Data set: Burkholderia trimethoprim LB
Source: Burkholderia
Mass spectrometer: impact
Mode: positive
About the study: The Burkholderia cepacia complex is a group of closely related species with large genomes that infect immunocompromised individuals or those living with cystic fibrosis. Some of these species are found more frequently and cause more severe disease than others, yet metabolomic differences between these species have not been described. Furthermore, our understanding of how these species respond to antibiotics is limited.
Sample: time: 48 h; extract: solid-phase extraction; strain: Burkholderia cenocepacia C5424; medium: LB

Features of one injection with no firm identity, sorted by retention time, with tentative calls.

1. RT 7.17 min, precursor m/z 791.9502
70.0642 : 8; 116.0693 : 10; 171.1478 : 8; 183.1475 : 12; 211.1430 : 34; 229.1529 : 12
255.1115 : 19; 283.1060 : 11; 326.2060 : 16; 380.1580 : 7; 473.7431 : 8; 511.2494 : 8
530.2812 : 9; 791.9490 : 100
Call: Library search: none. No formula scored well. Small ions: 116.0693 C5H10NO2+, 70.0642 C4H8N+. Often a marker: 70.0642 (proline immonium); isomers are possible.

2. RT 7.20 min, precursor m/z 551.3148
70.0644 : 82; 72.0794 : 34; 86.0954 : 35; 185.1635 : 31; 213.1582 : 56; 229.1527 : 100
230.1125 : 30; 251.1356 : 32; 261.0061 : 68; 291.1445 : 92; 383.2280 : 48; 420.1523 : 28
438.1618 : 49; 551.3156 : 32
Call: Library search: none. No formula scored well. Small ions: 86.0954 C5H12N+, 72.0794 C4H10N+, 70.0644 C4H8N+. Often a marker: 86.0954 (leucine or isoleucine immonium), 70.0644 (proline immonium); isomers are possible.

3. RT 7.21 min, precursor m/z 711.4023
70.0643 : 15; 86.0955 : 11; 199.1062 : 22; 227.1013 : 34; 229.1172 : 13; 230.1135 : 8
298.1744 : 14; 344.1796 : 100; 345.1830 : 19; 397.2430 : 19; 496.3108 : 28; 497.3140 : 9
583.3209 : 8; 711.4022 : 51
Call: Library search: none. No formula scored well. Small ions: 86.0955 C5H12N+, 70.0643 C4H8N+.

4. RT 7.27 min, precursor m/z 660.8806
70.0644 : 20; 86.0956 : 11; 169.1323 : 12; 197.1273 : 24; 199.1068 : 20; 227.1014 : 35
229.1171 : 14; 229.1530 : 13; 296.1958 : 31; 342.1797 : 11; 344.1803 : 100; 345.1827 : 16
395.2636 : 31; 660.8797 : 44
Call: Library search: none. No formula scored well. Small ions: 86.0956 C5H12N+, 70.0644 C4H8N+. Often a marker: 70.0644 (proline immonium); isomers are possible.

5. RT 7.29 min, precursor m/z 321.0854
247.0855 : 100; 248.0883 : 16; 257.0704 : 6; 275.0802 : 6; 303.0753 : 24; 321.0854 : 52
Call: Ion C18H13N2O4+, likely [M+H]+ of C18H12N2O4; structure open.
Peak assignments: 321.0854 = precursor; 303.0753 = C18H11N2O3+ loss of H2O; 275.0802 = C17H11N2O2+ loss of CH2O2; 257.0704 = C17H9N2O+ loss of CH2O2 + H2O; 247.0855 = C16H11N2O+ loss of C2H2O3

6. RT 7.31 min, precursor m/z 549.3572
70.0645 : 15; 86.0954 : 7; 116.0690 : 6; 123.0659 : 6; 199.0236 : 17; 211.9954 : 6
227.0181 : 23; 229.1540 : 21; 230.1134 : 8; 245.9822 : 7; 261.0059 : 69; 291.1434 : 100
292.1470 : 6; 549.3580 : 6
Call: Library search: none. No formula scored well. Small ions: 116.0690 C5H10NO2+, 86.0954 C5H12N+, 70.0645 C4H8N+. Often a marker: 70.0645 (proline immonium); isomers are possible.

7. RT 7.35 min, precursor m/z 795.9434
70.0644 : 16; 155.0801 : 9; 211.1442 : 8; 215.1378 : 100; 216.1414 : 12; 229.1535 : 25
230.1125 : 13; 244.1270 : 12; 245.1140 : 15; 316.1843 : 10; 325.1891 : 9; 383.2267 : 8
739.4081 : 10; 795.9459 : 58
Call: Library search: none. No formula scored well. Small ions: 70.0644 C4H8N+. Often a marker: 70.0644 (proline immonium); isomers are possible.

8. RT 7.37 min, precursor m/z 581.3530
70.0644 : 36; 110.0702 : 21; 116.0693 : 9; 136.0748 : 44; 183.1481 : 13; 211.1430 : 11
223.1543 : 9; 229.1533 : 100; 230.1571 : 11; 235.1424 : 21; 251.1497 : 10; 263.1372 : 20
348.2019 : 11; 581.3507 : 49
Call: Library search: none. No formula scored well. Small ions: 116.0693 C5H10NO2+, 110.0702 C5H8N3+, 70.0644 C4H8N+. Often a marker: 110.0702 (histidine immonium), 70.0644 (proline immonium); isomers are possible.

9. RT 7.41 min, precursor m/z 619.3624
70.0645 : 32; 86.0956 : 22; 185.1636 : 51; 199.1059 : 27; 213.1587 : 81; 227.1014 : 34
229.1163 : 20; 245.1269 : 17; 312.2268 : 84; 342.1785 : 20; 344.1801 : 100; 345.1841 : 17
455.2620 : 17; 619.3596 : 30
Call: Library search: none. No formula scored well. Small ions: 86.0956 C5H12N+, 70.0645 C4H8N+. Often a marker: 86.0956 (leucine or isoleucine immonium), 70.0645 (proline immonium); isomers are possible.

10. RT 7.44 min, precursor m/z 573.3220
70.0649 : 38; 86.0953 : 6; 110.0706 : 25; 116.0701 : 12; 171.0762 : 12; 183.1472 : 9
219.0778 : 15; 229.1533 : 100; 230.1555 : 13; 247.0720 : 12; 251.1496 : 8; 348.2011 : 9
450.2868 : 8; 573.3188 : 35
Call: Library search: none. No formula scored well. Small ions: 116.0701 C5H10NO2+, 86.0953 C5H12N+, 70.0649 C4H8N+. Often a marker: 70.0649 (proline immonium); isomers are possible.

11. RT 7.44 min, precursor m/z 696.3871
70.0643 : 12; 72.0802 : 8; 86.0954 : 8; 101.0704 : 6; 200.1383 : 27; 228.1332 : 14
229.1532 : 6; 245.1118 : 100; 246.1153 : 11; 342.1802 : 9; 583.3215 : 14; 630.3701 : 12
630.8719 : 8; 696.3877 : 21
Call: Tentative composition C32H54N7O10+. This scan alone may not settle the call.
Peak assignments: 696.3877 = precursor; 342.1802 = C19H24N3O3+; 228.1332 = C10H18N3O3+; 200.1383 = C9H18N3O2+; 101.0704 = C4H9N2O+; 86.0954 = C5H12N+; 72.0802 = C4H10N+; 70.0643 = C4H8N+

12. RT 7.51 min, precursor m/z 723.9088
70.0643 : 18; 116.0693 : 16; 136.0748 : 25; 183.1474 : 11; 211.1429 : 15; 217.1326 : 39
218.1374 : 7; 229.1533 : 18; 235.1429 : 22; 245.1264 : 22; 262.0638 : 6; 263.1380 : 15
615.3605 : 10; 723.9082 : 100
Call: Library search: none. No formula scored well. Small ions: 116.0693 C5H10NO2+, 70.0643 C4H8N+. Often a marker: 70.0643 (proline immonium); isomers are possible.

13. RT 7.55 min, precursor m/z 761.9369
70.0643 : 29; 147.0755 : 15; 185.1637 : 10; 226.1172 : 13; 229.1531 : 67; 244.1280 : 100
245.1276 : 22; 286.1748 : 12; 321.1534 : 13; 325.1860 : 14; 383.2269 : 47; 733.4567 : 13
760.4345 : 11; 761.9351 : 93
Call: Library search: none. No formula scored well. Small ions: 147.0755 C5H11N2O3+, 70.0643 C4H8N+. Often a marker: 70.0643 (proline immonium); isomers are possible.

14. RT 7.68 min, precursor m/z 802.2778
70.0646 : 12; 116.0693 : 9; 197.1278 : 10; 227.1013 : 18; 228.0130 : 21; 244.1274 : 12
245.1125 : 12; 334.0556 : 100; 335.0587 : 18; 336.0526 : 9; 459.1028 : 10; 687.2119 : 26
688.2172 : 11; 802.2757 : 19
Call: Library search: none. No formula scored well. Small ions: 116.0693 C5H10NO2+, 70.0646 C4H8N+.

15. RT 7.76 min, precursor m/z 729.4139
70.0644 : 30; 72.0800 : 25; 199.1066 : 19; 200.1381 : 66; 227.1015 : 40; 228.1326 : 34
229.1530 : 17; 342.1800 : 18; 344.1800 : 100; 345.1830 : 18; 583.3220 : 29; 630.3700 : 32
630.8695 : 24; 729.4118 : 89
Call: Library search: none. No formula scored well. Small ions: 72.0800 C4H10N+, 70.0644 C4H8N+. Often a marker: 70.0644 (proline immonium); isomers are possible.
